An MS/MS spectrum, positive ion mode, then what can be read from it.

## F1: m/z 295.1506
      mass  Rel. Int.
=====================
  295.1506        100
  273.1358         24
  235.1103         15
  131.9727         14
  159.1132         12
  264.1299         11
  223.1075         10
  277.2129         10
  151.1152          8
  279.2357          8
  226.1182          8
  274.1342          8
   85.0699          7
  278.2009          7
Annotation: Ion formula C14H24NaO5+; adduct and structure open. Another ion of the same compound would help confirm this. Observed at 315 s.

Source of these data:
Species: Mus musculus
Acquired on: maXis
Preparation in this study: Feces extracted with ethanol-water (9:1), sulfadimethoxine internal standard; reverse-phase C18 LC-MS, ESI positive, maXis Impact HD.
This injection: time: 11 months; antibiotics: none; material: feces; health: NASH, obesity, HCC; strain: C57Bl/6; method: reverse phase C18, ESI positive, maXis Impact HD; genotype: wild type; extract: ethanol-water (9:1); treatment: high-fat diet
Dataset: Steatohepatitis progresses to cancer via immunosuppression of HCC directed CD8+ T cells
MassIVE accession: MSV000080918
